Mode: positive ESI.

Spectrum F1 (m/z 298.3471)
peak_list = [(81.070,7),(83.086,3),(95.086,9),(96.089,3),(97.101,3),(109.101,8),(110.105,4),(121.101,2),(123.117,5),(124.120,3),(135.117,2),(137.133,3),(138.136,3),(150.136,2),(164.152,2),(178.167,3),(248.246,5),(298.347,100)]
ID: Best ion formula, uncertain: C20H44N+. Eluted at 10.7 min.

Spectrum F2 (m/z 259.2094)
peak_list = [(77.006,11,"C2H5OS+"),(81.070,3,"C6H9+"),(83.086,11,"C6H11+"),(85.101,3,"C6H13+"),(87.026,3,"C4H7S+"),(91.021,2,"C3H7OS+"),(95.086,4,"C7H11+"),(97.101,9,"C7H13+"),(101.042,2,"C5H9S+"),(105.037,1,"C4H9OS+"),(109.101,2,"C8H13+"),(111.117,3,"C8H15+"),(115.058,1,"C6H11S+"),(129.018,10),(175.114,1),(189.130,2),(203.146,1,"C11H23OS+ (loss of C4H8)"),(259.209,100,"C15H31OS+ (precursor)")]
ID: Likely formula C15H30OS ([M+H]+, ion C15H31OS+). Eluted at 10.8 min.

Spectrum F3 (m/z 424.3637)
peak_list = [(81.070,4),(83.086,3),(85.101,32,"C6H13+"),(89.060,100),(95.086,4),(97.101,6,"C7H13+"),(99.117,4),(107.070,3),(109.102,2),(111.117,6,"C8H15+"),(113.133,3),(123.117,4),(133.086,73),(151.097,6,"C6H15O4+"),(177.112,13),(195.123,4,"C8H19O5+"),(239.149,46,"C10H23O6+"),(407.337,42,"C22H47O6+ (loss of NH3)")]
ID: Likely Laureth-5, CCCCCCCCCCCCOCCOCCOCCOCCOCCO or a close isomer (C22H46O6, [M+NH4]+). Class: Organooxygen compounds. Eluted at 10.8 min.
Chance of each structure for C22H46O6 [M+NH4]+: Laureth-5, CCCCCCCCCCCCOCCOCCOCCOCCOCCO 81%; something else 19%

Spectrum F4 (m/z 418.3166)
peak_list = [(81.070,25,"C6H9+"),(95.086,27,"C7H11+"),(101.060,29,"C5H9O2+"),(107.085,19,"C8H11+"),(109.101,22,"C8H13+"),(111.044,45,"C6H7O2+"),(121.101,19,"C9H13+"),(129.055,58,"C6H9O3+"),(147.065,35,"C6H11O4+"),(183.102,23,"C10H15O3+"),(197.117,47,"C11H17O3+"),(201.112,100,"C10H17O4+"),(343.039,23),(345.225,26),(358.063,20),(372.043,27),(386.058,17),(401.217,36)]
ID: Likely formula C22H40O6 ([M+NH4]+, ion C22H44NO6+). Eluted at 10.9 min.

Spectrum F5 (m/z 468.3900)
peak_list = [(85.101,3),(89.060,100),(133.086,67),(149.024,2),(177.112,21),(195.123,5,"C8H19O5+"),(239.149,5,"C10H23O6+"),(283.176,67,"C12H27O7+")]
ID: Likely formula C24H50O7 ([M+NH4]+, ion C24H54NO7+). Class: Organooxygen compounds. Eluted at 10.9 min.
Chance of each structure for C24H50O7 [M+NH4]+: Hexaethylene glycol monododecyl ether, CCCCCCCCCCCCOCCOCCOCCOCCOCCOCCO 38%; CCCCCCCCCCC(C)OCCOCCOCCOCCOCCOCCO (in silico) 5%; something else 57%

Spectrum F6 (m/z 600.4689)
peak_list = [(83.086,2),(85.101,16,"C6H13+"),(87.044,7,"C4H7O2+"),(89.060,100,"C4H9O2+"),(97.101,4),(111.117,3),(117.091,7,"C6H13O2+"),(133.086,51,"C6H13O3+"),(177.112,16,"C8H17O4+"),(221.138,3),(257.248,8,"C16H33O2+"),(283.176,2),(301.274,4),(415.254,5,"C18H39O10+"),(583.443,7,"C30H63O10+ (loss of NH3)"),(600.470,3,"C30H66NO10+ (precursor)")]
ID: Tentatively CCCCCCCCCCOCC(C)OCC(C)OCCOCCOCCOCCOCCOCCOCCO or a related isomer (C30H62O10, [M+NH4]+). Class: Organooxygen compounds. Eluted at 10.9 min.
Chance of each structure for C30H62O10 [M+NH4]+: CCCCCCCCCCOCC(C)OCC(C)OCCOCCOCCOCCOCCOCCOCCO 50%; Polidocanol, CCCCCCCCCCCCOCCOCCOCCOCCOCCOCCOCCOCCOCCO 3%; something else 47%

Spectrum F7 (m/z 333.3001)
peak_list = [(81.070,5,"C6H9+"),(85.101,59,"C6H13+"),(89.060,100),(95.086,5,"C7H11+"),(107.070,7,"C4H11O3+"),(109.101,5,"C8H13+"),(119.086,5,"C9H11+"),(121.101,6,"C9H13+"),(133.086,22),(133.101,6,"C10H13+"),(135.117,5,"C10H15+"),(151.097,65,"C6H15O4+"),(159.117,5),(173.133,5),(175.148,4,"C13H19+"),(187.148,5),(227.180,5),(283.242,23)]
ID: Tentatively 2-[2-(2-tridecoxyethoxy)ethoxy]ethanol, CCCCCCCCCCCCCOCCOCCOCCO or a related isomer (C19H40O4, [M+H]+). Class: Organooxygen compounds. Eluted at 11.0 min.
Chance of each structure for C19H40O4 [M+H]+: 2-[2-(2-tridecoxyethoxy)ethoxy]ethanol, CCCCCCCCCCCCCOCCOCCOCCO 18%; something else 82%

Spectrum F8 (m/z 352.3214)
peak_list = [(81.070,68,"C6H9+"),(83.086,17,"C6H11+"),(93.070,8,"C7H9+"),(95.086,75,"C7H11+"),(97.101,14,"C7H13+"),(107.086,8,"C8H11+"),(109.101,46,"C8H13+"),(121.101,12,"C9H13+"),(123.117,28,"C9H15+"),(135.117,11,"C10H15+"),(137.133,15,"C10H17+"),(141.128,8,"C9H17O+"),(151.148,7,"C11H19+"),(161.133,7,"C12H17+"),(311.241,15),(317.284,16,"C22H37O+ (loss of H2O + NH3)"),(335.295,100,"C22H39O2+ (loss of NH3)"),(352.320,14,"C22H42NO2+ (precursor)")]
ID: A weak lead: FA 22:3, C22H38O2, [M+NH4]+. Eluted at 11.1 min.

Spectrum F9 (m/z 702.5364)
peak_list = [(87.044,8,"C4H7O2+"),(89.060,100,"C4H9O2+"),(91.058,5),(131.070,3),(133.086,70,"C6H13O3+"),(177.112,18,"C8H17O4+"),(221.139,4),(223.065,3),(283.173,2),(285.010,3),(299.062,3),(355.071,5),(359.028,3),(503.307,14,"C22H47O12+"),(702.530,2,"C35H76NO12+ (precursor)")]
ID: Best ion formula, uncertain: C35H76NO12+. Eluted at 11.1 min.
Chance of each structure for C35H72O12 [M+NH4]+: CCCCCCCCCCCCCOCCOCCOCCOCCOCCOCCOCCOCCOCCOCCOCCO 41%; something else 59%

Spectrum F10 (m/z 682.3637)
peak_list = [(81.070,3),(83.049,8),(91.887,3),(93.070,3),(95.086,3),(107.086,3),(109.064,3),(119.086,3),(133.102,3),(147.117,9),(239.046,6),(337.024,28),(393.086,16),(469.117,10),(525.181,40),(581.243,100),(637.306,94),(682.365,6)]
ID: Losses from the precursor: C2H7N to 637.306. By mass alone: 147.117 C11H15+, 83.049 C5H7O+. No confident formula. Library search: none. Eluted at 11.1 min.

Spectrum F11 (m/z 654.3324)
peak_list = [(83.049,6,"C5H7O+"),(147.117,10,"C11H15+"),(239.047,6,"C11H12O4P+"),(337.024,34,"C11H15O8P2+"),(393.087,20,"C15H23O8P2+"),(469.119,11,"C21H27O8P2+"),(525.180,45,"C25H35O8P2+"),(581.243,100,"C29H43O8P2+ (loss of C4H11N)"),(637.306,93,"C33H51O8P2+ (loss of NH3)")]
ID: [M+NH4]+ of C33H50O8P2; best candidate, uncertain: CC(C)(C)c1ccc(OP2(=O)OCC3(CO2)COP(=O)(Oc2ccc(C(C)(C)C)cc2C(C)(C)C)OC3)c(C(C)(C)C)c1. Class: Organic phosphoric acids and derivatives. Eluted at 11.1 min.
Chance of each structure for C33H50O8P2 [M+NH4]+: CC(C)(C)c1ccc(OP2(=O)OCC3(CO2)COP(=O)(Oc2ccc(C(C)(C)C)cc2C(C)(C)C)OC3)c(C(C)(C)C)c1 66%; something else 34%

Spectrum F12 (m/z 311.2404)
peak_list = [(81.070,8,"C6H9+"),(83.086,3,"C6H11+"),(95.086,11,"C7H11+"),(97.101,3,"C7H13+"),(107.086,3,"C8H11+"),(109.101,9,"C8H13+"),(121.101,3,"C9H13+"),(123.117,6,"C9H15+"),(135.044,13),(135.117,4,"C10H15+"),(137.133,4,"C10H17+"),(149.133,4,"C11H17+"),(151.148,2,"C11H19+"),(161.096,16),(163.148,3,"C12H19+"),(177.164,3,"C13H21+"),(261.258,6,"C19H33+ (loss of H2OS)"),(311.240,100,"C19H35OS+ (precursor)")]
ID: Best ion formula, uncertain: C19H35OS+. This scan alone may not settle the call. Eluted at 11.1 min.

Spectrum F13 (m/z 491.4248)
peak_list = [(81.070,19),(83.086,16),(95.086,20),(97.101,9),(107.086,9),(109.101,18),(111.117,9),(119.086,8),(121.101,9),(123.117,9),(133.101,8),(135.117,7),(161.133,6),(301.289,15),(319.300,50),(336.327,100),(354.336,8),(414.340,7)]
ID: By mass alone: 161.133 C12H17+, 135.117 C10H15+, 133.101 C10H13+, 123.117 C9H15+, 121.101 C9H13+, 119.086 C9H11+, 111.117 C8H15+, 109.101 C8H13+, 107.086 C8H11+, 97.101 C7H13+, 95.086 C7H11+, 83.086 C6H11+, 81.070 C6H9+. No confident formula. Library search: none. Eluted at 11.2 min.

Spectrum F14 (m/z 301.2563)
peak_list = [(77.006,6,"C2H5OS+"),(81.070,4,"C6H9+"),(83.086,15,"C6H11+"),(85.101,5,"C6H13+"),(87.026,2,"C4H7S+"),(91.021,4,"C3H7OS+"),(95.086,5,"C7H11+"),(97.101,12,"C7H13+"),(101.042,3,"C5H9S+"),(105.037,4,"C4H9OS+"),(109.101,4,"C8H13+"),(111.117,6,"C8H15+"),(119.085,2),(123.116,2,"C9H15+"),(133.068,3,"C6H13OS+"),(147.083,3,"C7H15OS+"),(175.114,3),(301.255,100,"C18H37OS+ (precursor)")]
ID: Likely formula C18H36OS ([M+H]+, ion C18H37OS+). Eluted at 11.2 min.

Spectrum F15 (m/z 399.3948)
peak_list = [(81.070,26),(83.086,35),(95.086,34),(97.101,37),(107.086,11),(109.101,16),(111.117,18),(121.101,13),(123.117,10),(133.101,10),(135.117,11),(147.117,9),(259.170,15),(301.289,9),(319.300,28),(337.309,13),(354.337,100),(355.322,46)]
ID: Losses from the precursor: C2H7N to 354.337. By mass alone: 147.117 C11H15+, 135.117 C10H15+, 133.101 C10H13+, 123.117 C9H15+, 121.101 C9H13+, 111.117 C8H15+, 109.101 C8H13+, 107.086 C8H11+, 97.101 C7H13+, 95.086 C7H11+, 83.086 C6H11+, 81.070 C6H9+. No confident formula. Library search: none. Eluted at 11.3 min.

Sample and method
Source given for the study: environmental samples
MS platform: Q Exactive
Study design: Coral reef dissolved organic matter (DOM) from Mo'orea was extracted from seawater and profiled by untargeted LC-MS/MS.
Material: seawater DOM (PPL extract)
Setting: coral reef, Mo'orea
Method: Q Exactive LC-MS/MS, PPL extract
Title: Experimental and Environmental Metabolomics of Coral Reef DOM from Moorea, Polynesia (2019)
